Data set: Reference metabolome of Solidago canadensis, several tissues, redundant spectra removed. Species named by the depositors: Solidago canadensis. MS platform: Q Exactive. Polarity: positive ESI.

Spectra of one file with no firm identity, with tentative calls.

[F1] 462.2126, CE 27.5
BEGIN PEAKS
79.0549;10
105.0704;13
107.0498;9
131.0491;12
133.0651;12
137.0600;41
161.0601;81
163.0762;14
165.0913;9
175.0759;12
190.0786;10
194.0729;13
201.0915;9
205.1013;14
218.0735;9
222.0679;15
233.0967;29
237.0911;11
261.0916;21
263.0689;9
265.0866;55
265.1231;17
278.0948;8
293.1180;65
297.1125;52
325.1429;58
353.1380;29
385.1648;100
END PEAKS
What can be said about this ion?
Best ion formula, uncertain: C24H32NO8+. Estimated probability 0.57.
Peaks: 79.0549 = C6H7+; 105.0704 = C8H9+; 107.0498 = C7H7O+; 131.0491 = C9H7O+; 133.0651 = C9H9O+; 137.0600 = C8H9O2+; 161.0601 = C10H9O2+; 163.0762 = C10H11O2+; 165.0913 = C10H13O2+; 175.0759 = C11H11O2+; 194.0729 = C14H10O+•; 201.0915 = C13H13O2+; 205.1013 = C16H13+; 222.0679 = C15H10O2+•; 233.0967 = C17H13O+; 237.0911 = C16H13O2+; 265.1231 = C18H17O2+; 297.1125 = C18H17O4+; 353.1380 = C21H21O5+; 385.1648 = C22H25O6+ (loss of C2H7NO2)

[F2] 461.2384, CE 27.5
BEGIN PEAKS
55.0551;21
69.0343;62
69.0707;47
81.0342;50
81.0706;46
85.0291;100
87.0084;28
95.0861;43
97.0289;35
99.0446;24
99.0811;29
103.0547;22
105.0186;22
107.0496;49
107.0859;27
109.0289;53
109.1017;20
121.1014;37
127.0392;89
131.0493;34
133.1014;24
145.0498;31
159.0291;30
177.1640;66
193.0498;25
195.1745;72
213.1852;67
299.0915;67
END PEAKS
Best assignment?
Likely formula C22H36O10 ([M+H]+, ion C22H37O10+). Estimated probability 0.84.
Peaks: 55.0551 = C4H7+; 69.0343 = C4H5O+; 69.0707 = C5H9+; 81.0342 = C5H5O+; 81.0706 = C6H9+; 85.0291 = C4H5O2+; 87.0084 = C3H3O3+; 95.0861 = C7H11+; 97.0289 = C5H5O2+; 99.0446 = C5H7O2+; 99.0811 = C6H11O+; 103.0547 = C8H7+; 105.0186 = C3H5O4+; 107.0496 = C7H7O+; 107.0859 = C8H11+; 109.0289 = C6H5O2+; 109.1017 = C8H13+; 121.1014 = C9H13+; 127.0392 = C6H7O3+; 131.0493 = C9H7O+; 133.1014 = C10H13+; 145.0498 = C6H9O4+; 159.0291 = C6H7O5+; 177.1640 = C13H21+; 193.0498 = C10H9O4+; 195.1745 = C13H23O+; 213.1852 = C13H25O2+

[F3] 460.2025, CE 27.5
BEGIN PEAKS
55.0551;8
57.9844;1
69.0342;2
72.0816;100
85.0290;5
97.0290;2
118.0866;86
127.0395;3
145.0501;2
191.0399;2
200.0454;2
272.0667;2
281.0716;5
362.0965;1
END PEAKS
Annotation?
Fragments with one fitting formula: 118.0866 C5H12NO2+, 85.0290 C4H5O2+, 72.0816 C4H10N+.
